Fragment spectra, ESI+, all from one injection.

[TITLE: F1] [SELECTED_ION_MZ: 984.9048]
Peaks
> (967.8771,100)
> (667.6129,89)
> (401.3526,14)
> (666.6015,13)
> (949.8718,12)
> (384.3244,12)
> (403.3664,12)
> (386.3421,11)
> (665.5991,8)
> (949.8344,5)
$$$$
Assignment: Precursor loses NH3 to 967.8771, H2O + NH3 to 949.8718. No confident formula. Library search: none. It comes off at 12.7 min.

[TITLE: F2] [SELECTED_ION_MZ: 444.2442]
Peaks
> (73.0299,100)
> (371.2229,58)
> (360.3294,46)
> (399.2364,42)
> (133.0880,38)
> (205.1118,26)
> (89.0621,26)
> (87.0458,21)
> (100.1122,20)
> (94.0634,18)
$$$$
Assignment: Best ion formula, uncertain: C18H38NO11+. It comes off at 12.9 min.

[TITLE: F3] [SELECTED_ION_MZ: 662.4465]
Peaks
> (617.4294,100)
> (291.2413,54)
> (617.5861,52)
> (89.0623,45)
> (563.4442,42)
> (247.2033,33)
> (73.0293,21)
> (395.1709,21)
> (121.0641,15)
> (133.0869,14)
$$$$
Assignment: Precursor loses CH3NO to 617.4294. Small ions: 133.0869 C6H13O3+, 73.0293 C3H5O2+. No confident formula. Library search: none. It comes off at 12.9 min.

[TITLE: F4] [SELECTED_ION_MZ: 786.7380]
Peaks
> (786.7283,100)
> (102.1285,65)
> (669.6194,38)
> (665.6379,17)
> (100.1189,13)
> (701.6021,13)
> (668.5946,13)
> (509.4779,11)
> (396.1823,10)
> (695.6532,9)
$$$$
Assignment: Small ions: 102.1285 C6H16N+. No confident formula. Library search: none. It comes off at 13.0 min.

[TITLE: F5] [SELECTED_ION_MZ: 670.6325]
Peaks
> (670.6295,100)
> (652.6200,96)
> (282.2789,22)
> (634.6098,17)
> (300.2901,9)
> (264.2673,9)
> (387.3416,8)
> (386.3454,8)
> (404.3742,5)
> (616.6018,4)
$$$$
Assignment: Precursor loses H2O to 652.6200, 2 H2O to 634.6098. No confident formula. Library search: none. It comes off at 13.0 min.

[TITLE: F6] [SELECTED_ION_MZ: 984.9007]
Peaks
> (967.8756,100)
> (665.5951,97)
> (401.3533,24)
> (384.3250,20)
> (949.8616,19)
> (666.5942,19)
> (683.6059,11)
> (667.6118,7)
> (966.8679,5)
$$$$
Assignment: Precursor loses NH3 to 967.8756, H2O + NH3 to 949.8616. No confident formula. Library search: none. It comes off at 13.0 min.

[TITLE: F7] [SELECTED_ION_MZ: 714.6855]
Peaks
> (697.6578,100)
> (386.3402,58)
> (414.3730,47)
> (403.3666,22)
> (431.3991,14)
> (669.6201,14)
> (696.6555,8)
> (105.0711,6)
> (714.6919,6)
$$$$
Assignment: Likely formula C46H84N2O2 ([M+NH4]+, ion C46H88N3O2+). Confidence 0.74. It comes off at 13.1 min.
Peak formulas, by exact mass: 105.0711 = C8H9+; 386.3402 = C26H44NO+; 403.3666 = C26H47N2O+; 414.3730 = C28H48NO+; 431.3991 = C28H51N2O+; 697.6578 = C46H85N2O2+ loss of NH3; 714.6919 = precursor
Ranked candidates for C46H84N2O2 [M+NH4]+: CCCCCCCCCCCCCCCCCCCC(=O)NCc1cccc(CNC(=O)CCCCCCCCCCCCCCCCC)c1 (in silico) 0.16; other 0.84

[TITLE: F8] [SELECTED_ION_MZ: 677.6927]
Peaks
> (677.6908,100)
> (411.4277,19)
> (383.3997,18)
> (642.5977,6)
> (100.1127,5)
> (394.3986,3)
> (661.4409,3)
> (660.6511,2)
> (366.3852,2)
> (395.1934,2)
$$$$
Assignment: Best ion formula, uncertain: C44H89N2O2+. This scan alone may not settle the call. It comes off at 13.2 min.

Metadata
Source given for the study: unidentified soil organisms
MS platform: TripleTOF 5600
Method: positive mode, TripleTOF 5600
Material: soil
Project: Nitrogen deposition soil samples
Repository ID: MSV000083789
